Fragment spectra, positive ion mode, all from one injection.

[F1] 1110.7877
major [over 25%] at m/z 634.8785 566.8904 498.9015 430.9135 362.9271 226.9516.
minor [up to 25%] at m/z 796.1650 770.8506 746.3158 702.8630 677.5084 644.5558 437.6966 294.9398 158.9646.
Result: Reads as salt cluster ion (C16H12O28F6Na15+). (p = 0.90). Retention 107 s.

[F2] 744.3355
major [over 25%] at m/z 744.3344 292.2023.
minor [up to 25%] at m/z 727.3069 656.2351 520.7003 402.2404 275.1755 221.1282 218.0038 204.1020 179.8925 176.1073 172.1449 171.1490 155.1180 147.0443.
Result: By mass alone: 155.1180 C8H15N2O+. Candidate ion formulas, none certain: C37H50N3O13+ (score 0.18, explains 93%). Retention 115 s.

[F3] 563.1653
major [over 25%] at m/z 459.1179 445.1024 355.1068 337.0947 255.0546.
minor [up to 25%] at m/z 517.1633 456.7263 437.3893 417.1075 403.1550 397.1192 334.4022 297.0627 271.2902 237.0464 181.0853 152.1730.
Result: Neutral losses: C6H10O4 to 417.1075. Candidate ion formulas, none certain: C29H27N2O10+ (score 0.46, explains 76%). Retention 124 s.

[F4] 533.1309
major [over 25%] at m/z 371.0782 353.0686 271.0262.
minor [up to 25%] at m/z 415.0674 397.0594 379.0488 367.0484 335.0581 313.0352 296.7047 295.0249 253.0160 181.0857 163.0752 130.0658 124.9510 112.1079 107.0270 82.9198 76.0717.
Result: Neutral losses: C6H10O5 to 371.0782, C6H12O6 to 353.0686. Retention 200 s.

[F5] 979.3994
major [over 25%] at m/z 501.1947 383.1317 [C16H24NaO9+].
minor [up to 25%] at m/z 401.1422 [C16H26NaO10+] 321.1320 221.0796 [C10H14NaO4+] 141.0520.
Result: [2M+Na]+ of C21H34O12; a weak lead is Kanokoside B, CC(C)CC(=O)OC1OC=C(COC2OC(CO)C(O)C(O)C2O)C2CC(O)C(O)(CO)C12 or something close to it. Another ion of the same compound would help confirm this. (p = 0.62). Retention 201 s.

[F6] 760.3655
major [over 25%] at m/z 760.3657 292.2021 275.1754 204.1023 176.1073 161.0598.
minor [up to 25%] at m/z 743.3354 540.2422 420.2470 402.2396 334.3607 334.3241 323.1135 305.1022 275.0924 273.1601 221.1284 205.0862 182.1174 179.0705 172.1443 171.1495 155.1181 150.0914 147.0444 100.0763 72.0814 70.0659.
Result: By mass alone: 172.1443 C8H18N3O+, 171.1495 C9H19N2O+, 155.1181 C8H15N2O+, 72.0814 C4H10N+, 70.0659 C4H8N+. Retention 231 s.

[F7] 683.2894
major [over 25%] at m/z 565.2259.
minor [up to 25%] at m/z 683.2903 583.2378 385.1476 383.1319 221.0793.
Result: Candidate ion formulas, none certain: C31H48NaO15+ (score 0.27, explains 87%). Retention 247 s.

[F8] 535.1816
major [over 25%] at m/z 179.0704 [C10H11O3+].
minor [up to 25%] at m/z 357.1339 [C20H21O6+] 339.1227 327.1233 [C19H19O5+] 309.1130 [C19H17O4+] 307.0959 [C19H15O4+] 277.0877 215.0704 203.0704 [C12H11O3+] 177.0546 [C10H9O3+] 162.0681 161.0599 [C10H9O2+] 151.0750 149.0599 147.0442 [C9H7O2+] 137.0599 [C8H9O2+] 97.0289 [C5H5O2+].
Result: C26H31O12+; most likely C26H30O12 as [M+H]+. No structure assigned. (p = 0.85). Retention 261 s.

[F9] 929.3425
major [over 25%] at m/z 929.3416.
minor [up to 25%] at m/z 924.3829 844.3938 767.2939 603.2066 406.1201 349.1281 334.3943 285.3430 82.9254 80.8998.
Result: The ion is C44H58NaO20+. Another ion of the same compound would help confirm this. Retention 311 s.

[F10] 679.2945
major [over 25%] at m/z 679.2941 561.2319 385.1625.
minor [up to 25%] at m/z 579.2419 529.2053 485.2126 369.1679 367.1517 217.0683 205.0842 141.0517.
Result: Candidate ion formulas, none certain: C32H48NaO14+ (score 0.58, explains 84%). Top candidate: [M+Na]+ of C32H48O14. If C32H48NaO14+: fragments: 529.2053 C26H34NaO10+, 385.1625 C20H26NaO6+, 369.1679 C20H26NaO5+, 217.0683 C7H14NaO6+. Retention 319 s.

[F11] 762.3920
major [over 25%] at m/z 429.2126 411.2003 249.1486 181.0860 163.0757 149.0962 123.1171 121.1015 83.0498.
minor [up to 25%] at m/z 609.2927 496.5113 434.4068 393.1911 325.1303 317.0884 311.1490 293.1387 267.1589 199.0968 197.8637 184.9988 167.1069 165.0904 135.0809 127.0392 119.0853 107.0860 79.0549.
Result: By mass alone: 149.0962 C10H13O+, 135.0809 C9H11O+, 127.0392 C6H7O3+, 123.1171 C9H15+, 121.1015 C9H13+, 119.0853 C9H11+, 107.0860 C8H11+, 83.0498 C5H7O+. Retention 330 s.

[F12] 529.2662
major [over 25%] at m/z 149.0963 [C10H13O+] 121.1015 [C9H13+] 83.0498 [C5H7O+].
minor [up to 25%] at m/z 529.2587 [precursor] 411.1990 393.1889 377.2590 353.2296 284.1811 267.1603 [C15H23O4+] 249.1487 [C15H21O3+] 227.0916 [C11H15O5+] 200.2093 167.1069 [C10H15O2+] 143.0705 [C7H11O3+] 139.1120 [C9H15O+] 131.0863 [C10H11+] 127.0394 [C6H7O3+] 123.1175 [C9H15+] 107.0861 [C8H11+] 101.0602 [C5H9O2+] 95.0763 93.0705 [C7H9+] 82.9154 81.0345 [C5H5O+] 59.9483 59.0500 [C3H7O+] 55.0551 [C4H7+].
Result: Best ion formula, uncertain: C26H41O11+. This scan alone may not settle the call. (p = 0.78). Retention 338 s.

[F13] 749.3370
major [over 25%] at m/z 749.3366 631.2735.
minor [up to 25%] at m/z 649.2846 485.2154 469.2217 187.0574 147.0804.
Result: Candidate ion formulas, none certain: C36H54NaO15+ (score 0.23, explains 100%). Retention 341 s.

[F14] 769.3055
major [over 25%] at m/z 769.3045 [precursor] 351.1417 [C13H28KO8+].
minor [up to 25%] at m/z 612.1987 183.7757 167.1398 82.9282 82.9185.
Result: C35H54KO16+; most likely C35H54O16 as [M+K]+. No structure assigned. Another ion of the same compound would help confirm this. (p = 0.78). Retention 346 s.

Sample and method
Organism: Penstemon hirsutus
Instrument: Orbitrap Fusion
Sample: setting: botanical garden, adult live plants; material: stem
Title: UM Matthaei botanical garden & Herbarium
